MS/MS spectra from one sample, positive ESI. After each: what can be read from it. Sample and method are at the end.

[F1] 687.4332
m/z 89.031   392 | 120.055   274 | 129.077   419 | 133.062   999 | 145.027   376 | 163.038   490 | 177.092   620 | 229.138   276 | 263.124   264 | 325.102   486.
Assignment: Small ions: 120.055 C6H6N3+. Elutes at 209 s.

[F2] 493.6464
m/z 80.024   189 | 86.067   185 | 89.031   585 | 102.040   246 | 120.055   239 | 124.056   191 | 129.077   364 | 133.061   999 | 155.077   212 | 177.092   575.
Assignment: Small ions: 120.055 C6H6N3+, 80.024 C3H2N3+. Elutes at 210 s.

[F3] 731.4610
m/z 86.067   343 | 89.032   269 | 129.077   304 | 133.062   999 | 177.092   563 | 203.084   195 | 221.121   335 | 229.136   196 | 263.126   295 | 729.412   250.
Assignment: Not annotated. Elutes at 211 s.

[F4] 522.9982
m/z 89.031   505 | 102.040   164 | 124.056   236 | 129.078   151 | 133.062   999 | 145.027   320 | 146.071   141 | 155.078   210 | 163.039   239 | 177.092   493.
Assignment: Small ions: 146.071 C8H8N3+. Elutes at 212 s.

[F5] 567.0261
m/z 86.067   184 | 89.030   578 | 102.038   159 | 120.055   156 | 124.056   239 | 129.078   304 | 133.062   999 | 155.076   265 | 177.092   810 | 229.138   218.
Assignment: Small ions: 120.055 C6H6N3+. Elutes at 216 s.

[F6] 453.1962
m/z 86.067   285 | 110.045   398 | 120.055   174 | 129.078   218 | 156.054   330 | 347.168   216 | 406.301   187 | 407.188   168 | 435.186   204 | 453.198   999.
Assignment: Losses from the precursor: H2O to 435.186. Small ions: 120.055 C6H6N3+. Elutes at 218 s.

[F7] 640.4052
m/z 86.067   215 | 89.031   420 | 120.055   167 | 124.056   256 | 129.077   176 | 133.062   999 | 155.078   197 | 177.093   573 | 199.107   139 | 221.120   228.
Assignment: Small ions: 120.055 C6H6N3+. Elutes at 219 s.

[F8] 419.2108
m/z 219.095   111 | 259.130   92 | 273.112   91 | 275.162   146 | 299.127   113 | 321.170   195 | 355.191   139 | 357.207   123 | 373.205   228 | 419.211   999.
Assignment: Losses from the precursor: CH2O2 to 373.205. Elutes at 220 s.

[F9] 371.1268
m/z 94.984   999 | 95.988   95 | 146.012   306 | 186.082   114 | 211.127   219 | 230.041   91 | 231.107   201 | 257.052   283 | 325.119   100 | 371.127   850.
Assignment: Losses from the precursor: CH2O2 to 325.119. Elutes at 228 s.

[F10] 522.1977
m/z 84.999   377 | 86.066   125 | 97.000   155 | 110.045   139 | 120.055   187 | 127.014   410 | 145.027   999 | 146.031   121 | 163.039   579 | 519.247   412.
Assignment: Small ions: 120.055 C6H6N3+. Elutes at 234 s.

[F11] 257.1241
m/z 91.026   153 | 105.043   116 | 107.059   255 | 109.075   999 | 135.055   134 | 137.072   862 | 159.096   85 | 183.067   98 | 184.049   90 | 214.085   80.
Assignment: No annotation. Elutes at 254 s.

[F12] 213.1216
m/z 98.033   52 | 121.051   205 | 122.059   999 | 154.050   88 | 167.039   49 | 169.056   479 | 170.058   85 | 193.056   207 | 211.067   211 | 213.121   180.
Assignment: Losses from the precursor: C3H9NO2 to 122.059. Elutes at 254 s.

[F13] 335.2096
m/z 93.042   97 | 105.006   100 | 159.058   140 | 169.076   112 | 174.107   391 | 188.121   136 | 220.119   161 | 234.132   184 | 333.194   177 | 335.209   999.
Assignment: Unassigned. Elutes at 263 s.

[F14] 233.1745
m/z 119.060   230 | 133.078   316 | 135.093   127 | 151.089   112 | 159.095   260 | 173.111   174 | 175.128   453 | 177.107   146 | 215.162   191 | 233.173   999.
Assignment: Small ions: 119.060 C7H7N2+. Elutes at 266 s.

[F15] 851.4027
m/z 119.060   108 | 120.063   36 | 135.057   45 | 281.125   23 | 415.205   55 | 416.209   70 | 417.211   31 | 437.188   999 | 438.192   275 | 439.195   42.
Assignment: Best ion formula, uncertain: C48H60NaO12+. Estimated probability 0.79. Elutes at 273 s.
Chance of each structure for C24H30O6 [2M+Na]+: 30% Eplerenone, COC(=O)C1CC2=CC(=O)CCC2(C)C23OC2CC2(C)C(CCC24CCC(=O)O4)C13 | 70% something else

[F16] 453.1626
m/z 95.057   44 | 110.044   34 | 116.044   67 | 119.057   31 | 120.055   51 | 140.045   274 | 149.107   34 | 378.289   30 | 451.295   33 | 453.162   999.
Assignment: Small ions: 149.107 C9H13N2+, 140.045 C5H6N3O2+, 120.055 C6H6N3+. Elutes at 273 s.

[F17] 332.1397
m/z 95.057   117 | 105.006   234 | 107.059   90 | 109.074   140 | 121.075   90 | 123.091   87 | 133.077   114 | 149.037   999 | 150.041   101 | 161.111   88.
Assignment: Small ions: 123.091 C7H11N2+, 121.075 C7H9N2+. Elutes at 285 s.

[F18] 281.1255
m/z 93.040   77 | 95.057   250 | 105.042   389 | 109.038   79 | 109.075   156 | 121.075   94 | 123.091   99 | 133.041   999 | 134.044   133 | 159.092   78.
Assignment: Small ions: 159.092 C10H11N2+, 123.091 C7H11N2+, 121.075 C7H9N2+. Elutes at 287 s.

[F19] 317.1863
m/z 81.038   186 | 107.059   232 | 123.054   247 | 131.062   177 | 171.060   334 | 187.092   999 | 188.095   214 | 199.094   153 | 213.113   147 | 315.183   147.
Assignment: No annotation. Elutes at 293 s.

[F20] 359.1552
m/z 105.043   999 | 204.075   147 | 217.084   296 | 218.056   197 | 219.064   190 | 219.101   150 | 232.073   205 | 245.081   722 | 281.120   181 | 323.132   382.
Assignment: Losses from the precursor: 2 H2O to 323.132. Elutes at 295 s.

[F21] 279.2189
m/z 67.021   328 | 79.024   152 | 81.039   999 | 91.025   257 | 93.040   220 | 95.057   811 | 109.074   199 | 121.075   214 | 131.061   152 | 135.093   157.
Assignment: Unassigned. Elutes at 304 s.

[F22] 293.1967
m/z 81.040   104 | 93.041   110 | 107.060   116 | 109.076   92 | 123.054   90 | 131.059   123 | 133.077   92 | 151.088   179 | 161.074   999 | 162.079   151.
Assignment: Small ions: 109.076 C6H9N2+, 107.060 C6H7N2+. Elutes at 310 s.

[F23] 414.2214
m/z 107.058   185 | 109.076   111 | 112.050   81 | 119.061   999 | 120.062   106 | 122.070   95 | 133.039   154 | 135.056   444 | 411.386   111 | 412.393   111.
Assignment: Small ions: 119.061 C7H7N2+, 112.050 C4H6N3O+, 109.076 C6H9N2+. Elutes at 313 s.

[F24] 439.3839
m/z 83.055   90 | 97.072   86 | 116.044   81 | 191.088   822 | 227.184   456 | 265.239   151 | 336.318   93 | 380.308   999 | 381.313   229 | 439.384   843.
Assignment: Losses from the precursor: C3H9N to 380.308. Elutes at 321 s.

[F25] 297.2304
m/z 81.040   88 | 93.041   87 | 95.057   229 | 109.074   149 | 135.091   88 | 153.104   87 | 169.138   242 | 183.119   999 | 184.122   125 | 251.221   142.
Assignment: Small ions: 135.091 C8H11N2+. Elutes at 323 s.

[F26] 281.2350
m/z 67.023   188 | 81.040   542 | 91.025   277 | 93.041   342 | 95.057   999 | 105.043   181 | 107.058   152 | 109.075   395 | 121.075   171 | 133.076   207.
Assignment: Unknown. Elutes at 336 s.

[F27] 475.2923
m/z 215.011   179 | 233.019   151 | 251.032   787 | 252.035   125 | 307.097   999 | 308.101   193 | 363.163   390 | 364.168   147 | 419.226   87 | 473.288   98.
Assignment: No confident match or formula. Elutes at 342 s.

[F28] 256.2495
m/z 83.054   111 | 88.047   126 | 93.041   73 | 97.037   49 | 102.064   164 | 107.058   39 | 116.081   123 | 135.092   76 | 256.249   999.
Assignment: Not annotated. Elutes at 354 s.

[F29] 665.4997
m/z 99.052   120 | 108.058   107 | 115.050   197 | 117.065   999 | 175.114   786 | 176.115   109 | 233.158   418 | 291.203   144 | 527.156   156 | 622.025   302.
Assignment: Small ions: 117.065 C4H9N2O2+, 115.050 C4H7N2O2+. Elutes at 386 s.

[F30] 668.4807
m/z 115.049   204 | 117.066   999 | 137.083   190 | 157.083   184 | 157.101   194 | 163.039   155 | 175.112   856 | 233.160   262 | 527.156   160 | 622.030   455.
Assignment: Small ions: 157.101 C12H13+, 117.066 C4H9N2O2+, 115.049 C4H7N2O2+. Elutes at 388 s.

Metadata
MS platform: impact HD
Run type: medium control
Medium: ISP2 agar
Extract: 50% methanol in water
Method: C18 reversed phase, positive ESI, Q-TOF (impact HD)
Title: Amycolatopsis sp AA4 - small dataset
Repository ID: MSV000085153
